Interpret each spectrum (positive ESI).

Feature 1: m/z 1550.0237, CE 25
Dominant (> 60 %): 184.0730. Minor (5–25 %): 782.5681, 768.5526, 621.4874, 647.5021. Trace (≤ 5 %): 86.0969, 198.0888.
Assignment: Tentatively the lipid PE 38:6 (C43H74NO8P, [2M+Na]+). This ion alone may not settle the call. Observed at 479 s.
Annotated peaks: 86.0969 C5H12N+

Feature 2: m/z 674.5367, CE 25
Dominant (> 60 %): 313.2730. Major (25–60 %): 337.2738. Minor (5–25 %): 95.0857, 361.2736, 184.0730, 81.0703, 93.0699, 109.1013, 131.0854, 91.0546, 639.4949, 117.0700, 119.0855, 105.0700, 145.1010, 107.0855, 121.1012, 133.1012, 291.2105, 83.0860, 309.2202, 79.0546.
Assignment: Best ion formula, uncertain: C41H72NO6+. Observed at 492 s.
Annotated peaks: 361.2736 C23H37O3+; 337.2738 C21H37O3+; 313.2730 C19H37O3+; 291.2105 C22H27+; 184.0730 C9H12O4+•; 145.1010 C11H13+; 133.1012 C10H13+; 131.0854 C10H11+; 121.1012 C9H13+; 119.0855 C9H11+; 117.0700 C9H9+; 109.1013 C8H13+; 107.0855 C8H11+; 105.0700 C8H9+; 95.0857 C7H11+; 93.0699 C7H9+; 91.0546 C7H7+; 83.0860 C6H11+; 81.0703 C6H9+; 79.0546 C6H7+

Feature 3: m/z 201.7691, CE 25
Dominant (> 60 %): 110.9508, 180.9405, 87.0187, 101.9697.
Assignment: Likely inorganic or metal-containing ion. The spectrum may be mixed. Observed at 498 s.

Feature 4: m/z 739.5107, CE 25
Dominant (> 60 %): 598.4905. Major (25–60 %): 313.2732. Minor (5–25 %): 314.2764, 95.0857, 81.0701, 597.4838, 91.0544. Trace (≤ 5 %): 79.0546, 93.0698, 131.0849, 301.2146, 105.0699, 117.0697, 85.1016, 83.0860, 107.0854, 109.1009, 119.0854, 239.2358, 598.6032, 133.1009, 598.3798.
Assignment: Best ion formula, uncertain: C41H73NO8P+. Likely class: Glycerophospholipids. What was isolated is the M+1 isotope of that ion. Observed at 498 s.

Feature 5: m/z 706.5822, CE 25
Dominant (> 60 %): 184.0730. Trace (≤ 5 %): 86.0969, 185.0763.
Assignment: Ranked ion formulas (unconfirmed): C38H81N3O6P+ (100% of fragment height). The spectrum may be mixed. Observed at 510 s.

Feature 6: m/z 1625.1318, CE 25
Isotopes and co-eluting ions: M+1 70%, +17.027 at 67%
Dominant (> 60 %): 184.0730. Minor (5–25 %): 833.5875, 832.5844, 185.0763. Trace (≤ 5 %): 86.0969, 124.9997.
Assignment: Probably PC 38:7, C46H78NO8P, as [2M+NH4]+. This ion alone may not settle the call. Observed at 510 s.
Annotated peaks: 86.0969 C5H12N+

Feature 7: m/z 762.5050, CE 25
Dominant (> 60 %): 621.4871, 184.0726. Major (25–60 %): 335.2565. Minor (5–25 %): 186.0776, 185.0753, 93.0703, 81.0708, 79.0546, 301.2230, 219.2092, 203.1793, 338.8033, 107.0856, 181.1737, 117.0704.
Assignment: Best ion formula, uncertain: C41H74NNaO8P+. This scan alone may not settle the call. Observed at 517 s.
Annotated peaks: 335.2565 C19H36NaO3+; 203.1793 C15H23+; 184.0726 C9H12O4+•; 117.0704 C9H9+; 107.0856 C8H11+; 93.0703 C7H9+; 81.0708 C6H9+; 79.0546 C6H7+

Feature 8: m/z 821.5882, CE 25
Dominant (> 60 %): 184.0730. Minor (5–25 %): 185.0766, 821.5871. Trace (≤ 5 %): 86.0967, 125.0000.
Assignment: Best ion formula, uncertain: C47H83NO8P+. Observed at 518 s.

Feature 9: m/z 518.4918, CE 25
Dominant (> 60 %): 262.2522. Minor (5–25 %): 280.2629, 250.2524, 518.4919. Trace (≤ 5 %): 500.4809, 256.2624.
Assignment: The ion is C34H64NO2+. Observed at 528 s.

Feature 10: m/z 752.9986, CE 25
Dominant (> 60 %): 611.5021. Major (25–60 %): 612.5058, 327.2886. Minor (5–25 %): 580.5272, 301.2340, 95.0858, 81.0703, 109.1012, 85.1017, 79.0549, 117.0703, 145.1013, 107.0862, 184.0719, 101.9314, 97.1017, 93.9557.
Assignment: Low-mass fragments fit 145.1013 C11H13+, 117.0703 C9H9+, 109.1012 C8H13+, 107.0862 C8H11+, 97.1017 C7H13+, 95.0858 C7H11+, 85.1017 C6H13+, 81.0703 C6H9+, 79.0549 C6H7+. Observed at 529 s.

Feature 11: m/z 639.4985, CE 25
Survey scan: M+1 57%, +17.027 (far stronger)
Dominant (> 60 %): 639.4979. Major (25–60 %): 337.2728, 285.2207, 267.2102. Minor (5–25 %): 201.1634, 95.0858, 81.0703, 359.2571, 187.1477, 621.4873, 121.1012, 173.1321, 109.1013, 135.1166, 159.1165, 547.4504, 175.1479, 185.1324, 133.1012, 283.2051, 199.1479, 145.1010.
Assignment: Ion C41H67O5+, likely [M+H]+ of C41H66O5; structure open. Likely class: Glycerolipids. Observed at 547 s.
Annotated peaks: 639.4979 C41H67O5+ precursor; 621.4873 C41H65O4+ (loss of H2O); 547.4504 C38H59O2+ (loss of C3H8O3); 359.2571 C23H35O3+; 337.2728 C21H37O3+; 285.2207 C20H29O+; 283.2051 C20H27O+; 267.2102 C20H27+; 201.1634 C15H21+; 199.1479 C15H19+; 187.1477 C14H19+; 185.1324 C14H17+; 175.1479 C13H19+; 173.1321 C13H17+; 159.1165 C12H15+; 145.1010 C11H13+; 135.1166 C10H15+; 133.1012 C10H13+; 121.1012 C9H13+; 109.1013 C8H13+; 95.0858 C7H11+; 81.0703 C6H9+

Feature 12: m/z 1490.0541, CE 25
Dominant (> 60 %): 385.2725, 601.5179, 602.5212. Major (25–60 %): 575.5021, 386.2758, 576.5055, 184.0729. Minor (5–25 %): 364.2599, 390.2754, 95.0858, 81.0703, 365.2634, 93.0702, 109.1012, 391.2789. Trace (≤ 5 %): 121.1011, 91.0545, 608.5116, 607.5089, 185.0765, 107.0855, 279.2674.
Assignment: Low-mass fragments fit 109.1012 C8H13+, 95.0858 C7H11+, 93.0702 C7H9+, 81.0703 C6H9+. Observed at 555 s.

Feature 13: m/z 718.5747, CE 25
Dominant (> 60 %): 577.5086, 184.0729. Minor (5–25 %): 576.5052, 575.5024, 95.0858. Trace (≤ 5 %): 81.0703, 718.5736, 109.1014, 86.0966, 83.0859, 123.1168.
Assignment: Probably PC O-32:1, C40H80NO7P, as [M+H]+. This scan alone may not settle the call. The spectrum may be mixed. Observed at 557 s.
Annotated peaks: 718.5736 C40H81NO7P+ precursor; 577.5086 C36H67NO4+•; 575.5024 C37H67O4+; 184.0729 C5H15NO4P+; 95.0858 C7H11+; 81.0703 C6H9+

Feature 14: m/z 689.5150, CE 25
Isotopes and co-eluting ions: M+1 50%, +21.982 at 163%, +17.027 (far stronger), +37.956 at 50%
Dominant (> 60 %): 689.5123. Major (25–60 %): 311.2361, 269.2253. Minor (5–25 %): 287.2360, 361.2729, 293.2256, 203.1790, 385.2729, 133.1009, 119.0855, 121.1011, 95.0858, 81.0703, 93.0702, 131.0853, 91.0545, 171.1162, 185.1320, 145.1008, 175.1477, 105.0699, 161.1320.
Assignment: Best ion formula, uncertain: C45H69O5+. Observed at 557 s.
Annotated peaks: 689.5123 C45H69O5+ precursor; 385.2729 C25H37O3+; 361.2729 C23H37O3+; 293.2256 C22H29+; 203.1790 C15H23+; 185.1320 C14H17+; 175.1477 C13H19+; 171.1162 C13H15+; 161.1320 C12H17+; 145.1008 C11H13+; 133.1009 C10H13+; 131.0853 C10H11+; 121.1011 C9H13+; 119.0855 C9H11+; 105.0699 C8H9+; 95.0858 C7H11+; 93.0702 C7H9+; 91.0545 C7H7+; 81.0703 C6H9+

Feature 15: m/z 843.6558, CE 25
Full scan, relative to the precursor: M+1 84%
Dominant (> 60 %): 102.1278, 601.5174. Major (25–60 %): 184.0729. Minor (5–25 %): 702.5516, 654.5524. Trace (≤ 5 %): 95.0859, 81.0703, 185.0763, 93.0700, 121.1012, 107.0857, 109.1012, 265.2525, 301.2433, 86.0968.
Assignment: Best ion formula, uncertain: C45H93N2NaO8P+. This spectrum alone may not be enough to confirm it. Observed at 558 s.
Annotated peaks: 102.1278 C6H16N+; 95.0859 C7H11+; 81.0703 C6H9+

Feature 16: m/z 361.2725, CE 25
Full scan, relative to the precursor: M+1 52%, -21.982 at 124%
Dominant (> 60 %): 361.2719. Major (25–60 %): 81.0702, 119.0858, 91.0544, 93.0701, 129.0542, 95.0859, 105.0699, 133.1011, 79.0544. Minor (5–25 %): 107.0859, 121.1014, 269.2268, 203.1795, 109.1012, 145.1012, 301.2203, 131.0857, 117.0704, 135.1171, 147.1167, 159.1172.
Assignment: Low-mass fragments fit 159.1172 C12H15+, 147.1167 C11H15+, 145.1012 C11H13+, 135.1171 C10H15+, 133.1011 C10H13+, 131.0857 C10H11+, 121.1014 C9H13+, 119.0858 C9H11+, 117.0704 C9H9+, 109.1012 C8H13+, 107.0859 C8H11+, 105.0699 C8H9+, 95.0859 C7H11+, 93.0701 C7H9+, 91.0544 C7H7+, 81.0702 C6H9+, 79.0544 C6H7+. Commonly read as 91.0544 (benzyl or tropylium), though other structures fit. Observed at 560 s.

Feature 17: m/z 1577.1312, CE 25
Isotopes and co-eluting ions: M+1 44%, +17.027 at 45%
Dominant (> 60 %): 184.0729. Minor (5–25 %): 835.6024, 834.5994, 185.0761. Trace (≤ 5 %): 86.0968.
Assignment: Probably PC 36:5, C44H78NO8P, as [2M+NH4]+. This ion alone may not settle the call. Observed at 565 s.

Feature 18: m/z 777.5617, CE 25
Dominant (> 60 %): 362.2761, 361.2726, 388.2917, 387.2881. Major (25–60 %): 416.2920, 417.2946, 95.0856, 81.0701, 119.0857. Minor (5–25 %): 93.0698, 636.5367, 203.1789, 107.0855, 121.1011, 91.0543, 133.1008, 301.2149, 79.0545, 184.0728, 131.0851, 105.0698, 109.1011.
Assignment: The ion is C45H79NO7P+. Likely class: Glycerophospholipids. What was isolated is the M+1 isotope of that ion. Observed at 585 s.

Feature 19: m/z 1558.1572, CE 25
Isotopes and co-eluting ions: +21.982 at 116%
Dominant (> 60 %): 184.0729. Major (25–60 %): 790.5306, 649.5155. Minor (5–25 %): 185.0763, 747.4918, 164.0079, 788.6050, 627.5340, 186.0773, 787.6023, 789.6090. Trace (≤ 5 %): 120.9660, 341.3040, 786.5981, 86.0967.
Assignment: Best ion formula, uncertain: C88H164N2NaO14P2+. This ion alone may not settle the call. Observed at 606 s.

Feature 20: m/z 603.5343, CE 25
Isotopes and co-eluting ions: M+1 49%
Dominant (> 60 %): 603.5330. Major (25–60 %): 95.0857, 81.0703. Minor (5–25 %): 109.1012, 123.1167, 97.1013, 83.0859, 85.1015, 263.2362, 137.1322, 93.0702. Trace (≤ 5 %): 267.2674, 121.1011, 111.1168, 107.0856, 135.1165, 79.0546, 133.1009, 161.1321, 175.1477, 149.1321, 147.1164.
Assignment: Ion C39H71O4+, likely [M+H-H2O]+ of C39H72O5; structure open. Likely class: Glycerolipids. Observed at 617 s.
Annotated peaks: 603.5330 C39H71O4+ precursor; 175.1477 C13H19+; 161.1321 C12H17+; 149.1321 C11H17+; 147.1164 C11H15+; 137.1322 C10H17+; 135.1165 C10H15+; 133.1009 C10H13+; 123.1167 C9H15+; 121.1011 C9H13+; 111.1168 C8H15+; 109.1012 C8H13+; 107.0856 C8H11+; 97.1013 C7H13+; 95.0857 C7H11+; 93.0702 C7H9+; 85.1015 C6H13+; 83.0859 C6H11+; 81.0703 C6H9+; 79.0546 C6H7+

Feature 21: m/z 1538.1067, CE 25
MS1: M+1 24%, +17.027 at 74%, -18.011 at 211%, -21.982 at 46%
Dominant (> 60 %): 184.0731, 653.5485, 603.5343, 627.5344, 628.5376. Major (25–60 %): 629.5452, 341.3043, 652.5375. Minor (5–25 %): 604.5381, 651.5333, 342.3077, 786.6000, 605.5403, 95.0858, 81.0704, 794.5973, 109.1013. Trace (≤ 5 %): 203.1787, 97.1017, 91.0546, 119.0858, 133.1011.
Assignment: The ion is C84H160N2NaO16P2+. This ion alone may not settle the call. Some main peaks are unassigned, so the spectrum may be mixed. Observed at 623 s.

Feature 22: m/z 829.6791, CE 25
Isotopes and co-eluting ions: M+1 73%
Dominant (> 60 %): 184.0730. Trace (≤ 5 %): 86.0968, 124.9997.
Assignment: Best ion formula, uncertain: C47H94N2O7P+. Observed at 624 s.
Annotated peaks: 184.0730 C5H15NO4P+; 86.0968 C5H12N+

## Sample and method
Instrument: Thermo Q Exactive Plus Orbitrap
Method: positive mode, reversed phase C18
Run type: pooled QC
This injection: chromatography: Reversed phase; ACQUITY UPLC CSH C18 (100 x 2.1mm,1.7um); material: Liver
Title: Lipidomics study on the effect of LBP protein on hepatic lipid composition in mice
